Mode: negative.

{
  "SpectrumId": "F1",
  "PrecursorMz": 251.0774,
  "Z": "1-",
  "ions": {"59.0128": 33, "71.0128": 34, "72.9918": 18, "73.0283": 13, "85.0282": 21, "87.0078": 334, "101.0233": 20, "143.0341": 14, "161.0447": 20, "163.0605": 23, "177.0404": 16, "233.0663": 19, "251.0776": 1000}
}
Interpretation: C9H15O8-; most likely C9H16O8 as [M-H]-. No structure assigned. It comes off at 8.8 min.

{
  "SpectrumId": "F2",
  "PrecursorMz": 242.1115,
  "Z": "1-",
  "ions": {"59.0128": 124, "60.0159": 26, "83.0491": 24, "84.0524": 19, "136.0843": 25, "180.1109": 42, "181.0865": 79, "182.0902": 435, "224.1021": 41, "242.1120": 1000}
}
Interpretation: Best ion formula, uncertain: C12H17O5-. The selected precursor is its M+1 isotope peak. It comes off at 8.4 min.

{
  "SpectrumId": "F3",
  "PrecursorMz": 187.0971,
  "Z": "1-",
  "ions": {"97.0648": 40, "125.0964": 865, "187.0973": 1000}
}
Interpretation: Best ion formula, uncertain: C9H15O4-. This spectrum alone may not be enough to confirm it. It comes off at 8.6 min.

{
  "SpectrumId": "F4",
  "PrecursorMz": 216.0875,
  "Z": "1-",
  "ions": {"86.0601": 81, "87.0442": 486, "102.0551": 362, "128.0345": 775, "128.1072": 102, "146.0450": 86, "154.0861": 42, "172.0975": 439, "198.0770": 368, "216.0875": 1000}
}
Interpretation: Best ion formula, uncertain: C9H14NO5-. A better scan would help confirm this. It comes off at 9.1 min.

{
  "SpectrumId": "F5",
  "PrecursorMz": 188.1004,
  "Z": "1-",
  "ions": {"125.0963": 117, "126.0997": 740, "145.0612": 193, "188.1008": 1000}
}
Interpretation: Best ion formula, uncertain: C9H15O4-. The selected precursor is its M+1 isotope peak. It comes off at 8.7 min.

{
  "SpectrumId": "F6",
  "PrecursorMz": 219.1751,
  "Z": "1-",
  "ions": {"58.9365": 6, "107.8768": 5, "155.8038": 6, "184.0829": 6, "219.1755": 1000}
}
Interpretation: Best ion formula, uncertain: C15H23O-. It comes off at 9.3 min.

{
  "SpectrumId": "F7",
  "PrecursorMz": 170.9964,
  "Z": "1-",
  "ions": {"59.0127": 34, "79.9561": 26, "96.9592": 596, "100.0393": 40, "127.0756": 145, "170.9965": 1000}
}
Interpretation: Best ion formula, uncertain: C3H7O6S-. A better scan would help confirm this. It comes off at 8.5 min.

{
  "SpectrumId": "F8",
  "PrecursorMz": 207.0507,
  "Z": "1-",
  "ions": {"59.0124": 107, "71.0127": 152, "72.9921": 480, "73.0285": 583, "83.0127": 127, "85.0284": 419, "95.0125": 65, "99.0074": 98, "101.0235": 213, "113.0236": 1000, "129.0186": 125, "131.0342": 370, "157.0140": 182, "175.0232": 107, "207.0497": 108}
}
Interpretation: Best ion formula, uncertain: C7H11O7-. This spectrum alone may not be enough to confirm it. It comes off at 8.3 min.

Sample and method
Organism or sample type: Homo sapiens
Acquired on: Thermo Q Exactive HF hybrid Orbitrap
Study design: Global polar stool metabolomics in children at high risk of peanut allergy, comparing those who developed peanut allergy with those who stayed tolerant. Stool was sampled in infancy and again in mid-childhood from the same children.
Material: feces
Clinical group: peanut allergic
This injection: allergic infant: Allergic 8 yrs; chromatography: HILIC; SeQuant ZIC-pHILIC (150 x 2.1 mm,5um)
Data set: Stool global metabolite levels in peanut allergy (Part 2)
